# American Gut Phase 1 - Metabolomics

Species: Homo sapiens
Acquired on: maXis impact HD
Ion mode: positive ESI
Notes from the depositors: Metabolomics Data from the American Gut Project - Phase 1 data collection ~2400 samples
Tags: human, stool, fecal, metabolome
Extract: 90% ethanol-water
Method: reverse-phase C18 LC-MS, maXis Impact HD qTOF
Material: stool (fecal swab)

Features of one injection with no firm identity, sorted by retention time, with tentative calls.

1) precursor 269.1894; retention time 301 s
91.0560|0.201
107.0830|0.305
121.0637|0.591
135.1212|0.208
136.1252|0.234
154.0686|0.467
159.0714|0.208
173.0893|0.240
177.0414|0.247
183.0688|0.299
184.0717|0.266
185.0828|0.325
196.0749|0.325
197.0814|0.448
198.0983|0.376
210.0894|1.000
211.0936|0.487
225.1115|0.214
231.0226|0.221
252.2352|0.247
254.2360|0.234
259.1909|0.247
Ion formula C19H25O+; adduct and structure open. A better scan would help confirm this.

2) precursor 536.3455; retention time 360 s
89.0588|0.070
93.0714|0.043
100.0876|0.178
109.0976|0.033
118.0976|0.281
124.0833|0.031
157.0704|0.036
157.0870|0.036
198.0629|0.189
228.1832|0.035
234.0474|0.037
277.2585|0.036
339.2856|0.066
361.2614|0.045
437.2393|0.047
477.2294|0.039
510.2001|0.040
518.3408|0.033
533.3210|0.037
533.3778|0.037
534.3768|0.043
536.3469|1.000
Fragments with one fitting formula: 118.0976 C4H12N3O+. No confident formula. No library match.

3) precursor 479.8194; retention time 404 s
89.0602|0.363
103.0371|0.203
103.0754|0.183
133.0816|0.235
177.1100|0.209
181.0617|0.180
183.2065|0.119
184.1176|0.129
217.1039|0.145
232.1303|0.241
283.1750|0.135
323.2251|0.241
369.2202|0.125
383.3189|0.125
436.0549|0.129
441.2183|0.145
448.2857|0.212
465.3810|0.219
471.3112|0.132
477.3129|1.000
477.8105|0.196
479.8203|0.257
Fragments with one fitting formula: 103.0754 C5H11O2+, 89.0602 C4H9O2+. Often a marker: 89.0602 (polyethylene glycol unit); isomers are possible. No confident formula. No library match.

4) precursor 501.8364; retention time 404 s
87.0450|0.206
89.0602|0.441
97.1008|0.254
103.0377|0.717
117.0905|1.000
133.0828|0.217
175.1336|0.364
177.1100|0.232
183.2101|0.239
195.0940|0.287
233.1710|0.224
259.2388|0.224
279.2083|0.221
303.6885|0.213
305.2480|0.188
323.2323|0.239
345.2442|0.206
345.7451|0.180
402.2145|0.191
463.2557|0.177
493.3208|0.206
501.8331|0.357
Fragments with one fitting formula: 117.0905 C6H13O2+, 97.1008 C7H13+, 89.0602 C4H9O2+. Often a marker: 89.0602 (polyethylene glycol unit); isomers are possible. No confident formula. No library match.

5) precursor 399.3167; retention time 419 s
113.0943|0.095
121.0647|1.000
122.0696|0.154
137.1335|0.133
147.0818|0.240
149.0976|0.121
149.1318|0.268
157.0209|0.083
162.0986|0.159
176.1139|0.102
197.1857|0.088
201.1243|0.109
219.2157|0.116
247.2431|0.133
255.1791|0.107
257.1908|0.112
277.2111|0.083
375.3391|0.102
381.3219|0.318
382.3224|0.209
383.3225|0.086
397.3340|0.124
Fragments with one fitting formula: 149.1318 C11H17+, 121.0647 C8H9O+. No confident formula. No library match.

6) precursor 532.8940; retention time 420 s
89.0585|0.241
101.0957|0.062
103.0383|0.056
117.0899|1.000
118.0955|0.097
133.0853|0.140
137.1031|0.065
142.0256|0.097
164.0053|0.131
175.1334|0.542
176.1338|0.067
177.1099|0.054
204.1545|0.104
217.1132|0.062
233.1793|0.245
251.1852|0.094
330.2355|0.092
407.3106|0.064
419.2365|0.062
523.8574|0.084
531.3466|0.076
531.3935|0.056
Fragments with one fitting formula: 103.0383 C4H7O3+, 101.0957 C6H13O+. No confident formula. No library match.

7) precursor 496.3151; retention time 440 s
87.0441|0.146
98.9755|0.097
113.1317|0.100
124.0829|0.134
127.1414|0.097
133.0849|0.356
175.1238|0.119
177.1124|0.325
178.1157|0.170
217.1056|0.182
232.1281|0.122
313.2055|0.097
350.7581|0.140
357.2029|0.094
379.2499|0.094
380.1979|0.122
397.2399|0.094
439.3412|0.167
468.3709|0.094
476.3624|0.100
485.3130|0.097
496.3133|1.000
Fragments with one fitting formula: 113.1317 C8H17+, 87.0441 C4H7O2+. No confident formula. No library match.

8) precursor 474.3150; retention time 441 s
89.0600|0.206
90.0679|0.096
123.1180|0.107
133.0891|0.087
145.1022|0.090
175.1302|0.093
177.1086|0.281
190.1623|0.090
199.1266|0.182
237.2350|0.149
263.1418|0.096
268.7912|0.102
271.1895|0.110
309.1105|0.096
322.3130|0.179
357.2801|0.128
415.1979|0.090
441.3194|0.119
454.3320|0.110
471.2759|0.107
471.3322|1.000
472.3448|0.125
Fragments with one fitting formula: 89.0600 C4H9O2+. Often a marker: 89.0600 (polyethylene glycol unit); isomers are possible. No confident formula. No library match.

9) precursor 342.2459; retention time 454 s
81.0694|0.028 "C6H9+"
86.9885|0.089
104.9995|0.018 "C3H5O2S+"
110.0957|0.012 "C7H12N+"
113.1187|0.014
121.1006|0.014 "C9H13+"
124.1136|0.015
127.0569|0.014 "C7H11S+"
166.1598|0.012
169.0663|0.012
169.8312|0.021
182.1866|0.018
194.1894|0.021 "C13H24N+"
196.8132|0.012
205.1770|0.016
236.9309|0.015
238.2554|0.056
296.2390|0.206 "C18H34NS+"
297.2457|0.062
340.2353|0.016
340.2686|0.016
342.2470|1.000 "C19H36NO2S+ (precursor)"
Ion formula probably C19H36NO2S+. A better scan would help confirm this. Estimated probability 0.78.

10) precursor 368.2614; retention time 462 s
79.0615|0.019
94.0724|0.013
95.0839|0.018
107.0836|0.024
109.0960|0.014
124.1116|0.027 "C8H14N+"
125.1290|0.023
135.1183|0.021
138.1238|0.020
147.1179|0.030
154.0667|0.021
158.0297|0.026
166.1587|0.021 "C11H20N+"
168.0891|0.020
201.1742|0.017
224.1430|0.018
235.1049|0.015
299.0594|0.015
321.2243|0.015 "C20H33OS+"
322.2561|0.184 "C20H36NS+"
323.2538|0.020
368.2617|1.000 "C21H38NO2S+ (precursor)"
Ion formula probably C21H38NO2S+. Estimated probability 0.62.
